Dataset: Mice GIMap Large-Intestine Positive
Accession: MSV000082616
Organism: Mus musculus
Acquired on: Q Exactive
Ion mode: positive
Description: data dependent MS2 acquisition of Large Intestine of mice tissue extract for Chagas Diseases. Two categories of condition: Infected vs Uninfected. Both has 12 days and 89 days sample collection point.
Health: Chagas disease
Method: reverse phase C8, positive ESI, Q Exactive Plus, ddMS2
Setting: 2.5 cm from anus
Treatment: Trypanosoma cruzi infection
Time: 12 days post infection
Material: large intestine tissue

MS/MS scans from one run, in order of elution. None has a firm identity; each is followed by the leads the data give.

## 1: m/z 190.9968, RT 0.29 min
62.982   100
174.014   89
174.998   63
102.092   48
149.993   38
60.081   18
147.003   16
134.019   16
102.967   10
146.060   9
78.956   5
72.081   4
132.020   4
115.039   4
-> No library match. No formula scored well.

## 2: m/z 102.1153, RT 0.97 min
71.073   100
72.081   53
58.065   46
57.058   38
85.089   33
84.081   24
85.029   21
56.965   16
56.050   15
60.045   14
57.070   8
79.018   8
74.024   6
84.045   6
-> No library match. No formula scored well. Precursor loses NH3 to 85.089, CH5N to 71.073, C2H7N to 57.058. Fragments with one fitting formula: 72.081 C4H10N+, 58.065 C3H8N+, 57.070 C4H9+.

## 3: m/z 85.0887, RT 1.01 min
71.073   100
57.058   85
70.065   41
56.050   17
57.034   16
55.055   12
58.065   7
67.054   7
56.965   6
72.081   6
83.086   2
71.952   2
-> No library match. No formula scored well. Precursor loses C2H4 to 57.058. Fragments with one fitting formula: 72.081 C4H10N+, 70.065 C4H8N+, 58.065 C3H8N+, 56.050 C3H6N+, 55.055 C4H7+.

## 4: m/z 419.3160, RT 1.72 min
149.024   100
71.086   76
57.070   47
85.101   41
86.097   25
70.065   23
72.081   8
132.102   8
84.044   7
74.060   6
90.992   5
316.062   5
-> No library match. No formula scored well. Fragments with one fitting formula: 132.102 C6H14NO2+, 86.097 C5H12N+, 85.101 C6H13+, 84.044 C4H6NO+, 74.060 C3H8NO+, 72.081 C4H10N+, 71.086 C5H11+, 70.065 C4H8N+, 57.070 C4H9+.

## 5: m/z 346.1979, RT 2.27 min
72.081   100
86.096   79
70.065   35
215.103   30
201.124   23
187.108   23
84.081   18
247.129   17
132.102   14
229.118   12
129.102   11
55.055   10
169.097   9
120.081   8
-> C15H28N3O6+; most likely C15H27N3O6 as [M+H]+. No structure assigned.
Ranked candidates for C15H27N3O6 [M+H]+: Leu-Asp-Val, CC(C)CC(N)C(=O)NC(CC(=O)O)C(=O)NC(C(=O)O)C(C)C: 0.06 | Val-Asp-Ile, CCC(C)C(NC(=O)C(CC(=O)O)NC(=O)C(N)C(C)C)C(=O)O: 0.05 | Val-Asp-Leu, CC(C)CC(NC(=O)C(CC(=O)O)NC(=O)C(N)C(C)C)C(=O)O: 0.05 | something else: 0.84
Fragment ions: 55.055 C4H7+ | 70.065 C4H8N+ | 72.081 C4H10N+ | 84.081 C5H10N+ | 86.096 C5H12N+ | 120.081 C8H10N+ | 129.102 C6H13N2O+ | 132.102 C6H14NO2+ | 169.097 C8H13N2O2+ | 187.108 C8H15N2O3+ | 201.124 C9H17N2O3+ | 215.103 C9H15N2O4+ | 229.118 C10H17N2O4+ | 247.129 C10H19N2O5+ loss of C5H9NO

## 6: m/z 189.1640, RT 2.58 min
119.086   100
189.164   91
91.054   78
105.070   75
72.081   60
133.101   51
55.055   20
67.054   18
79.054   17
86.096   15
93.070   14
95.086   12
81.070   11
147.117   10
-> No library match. No formula scored well. Precursor loses C3H6 to 147.117, C4H8 to 133.101. Fragments with one fitting formula: 147.117 C11H15+, 133.101 C10H13+, 119.086 C9H11+, 105.070 C8H9+, 95.086 C7H11+, 93.070 C7H9+, 91.054 C7H7+, 81.070 C6H9+, 79.054 C6H7+, 67.054 C5H7+, 55.055 C4H7+.

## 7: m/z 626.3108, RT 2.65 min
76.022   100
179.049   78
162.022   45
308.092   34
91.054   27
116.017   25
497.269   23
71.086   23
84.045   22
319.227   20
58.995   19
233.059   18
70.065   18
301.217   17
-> C30H48N3O9S+; most likely C30H47N3O9S as [M+H]+. No structure assigned. Likely class: Carboxylic acids and derivatives.
Ranked candidates for C30H47N3O9S [M+H]+: CCCCCC(=O)CC(C=CCC=CCC=CCCCC(=O)O)SCC(NC(=O)CCC(N)C(=O)O)C(=O)NCC(=O)O (in silico): 0.12 | CCCCCC(O)C(C=CC=CC=CCC=CCCCC(=O)O)N(CC(=O)O)C(=O)C(CS)NC(=O)CCC(N)C(=O)O: 0.07 | LTC4, CCCCCC=CCC=CC=CC=CC(SCC(NC(=O)CCC(N)C(=O)O)C(=O)NCC(=O)O)C(O)CCCC(=O)O: 0.07 | CCCCCC=CCC=CC=CC=CC(NC(CCC(=O)NC(CS)C(=O)NCC(=O)O)C(=O)O)C(O)CCCC(=O)O: 0.04 | something else: 0.70
Fragment ions: 58.995 C2H3S+ | 70.065 C4H8N+ | 71.086 C5H11+ | 76.022 C2H6NS+ | 84.045 C4H6NO+ | 91.054 C7H7+ | 116.017 C4H6NOS+ | 162.022 C5H8NO3S+ | 301.217 C20H29O2+ | 319.227 C20H31O3+ | 497.269 C25H41N2O6S+

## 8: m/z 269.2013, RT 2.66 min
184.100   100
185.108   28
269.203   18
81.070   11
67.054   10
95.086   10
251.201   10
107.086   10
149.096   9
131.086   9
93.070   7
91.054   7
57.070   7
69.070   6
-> [M+H]+ of C18H24N2, probably 6PPD, CC(C)CC(C)Nc1ccc(Nc2ccccc2)cc1. Likely class: Organonitrogen compounds.
Ranked candidates for C18H24N2 [M+H]+: 6PPD, CC(C)CC(C)Nc1ccc(Nc2ccccc2)cc1: 0.82 | N-(4-Methylpentan-2-yl)-N-phenylbenzene-1,4-diamine, CC(C)CC(C)N(c1ccccc1)c1ccc(N)cc1: 0.07 | 4-N-(3-methylpentan-2-yl)-1-N-phenylbenzene-1,4-diamine, CCC(C)C(C)Nc1ccc(Nc2ccccc2)cc1: 0.04 | something else: 0.07
Fragment ions: 57.070 C4H9+ (*CC(C)C) | 67.054 C5H7+ | 69.070 C5H9+ | 81.070 C6H9+ | 91.054 C7H7+ | 93.070 C7H9+ | 95.086 C7H11+ | 107.086 C8H11+ | 131.086 C10H11+ | 184.100 C12H12N2+• | 185.108 C12H13N2+ loss of C6H12 | 269.203 precursor
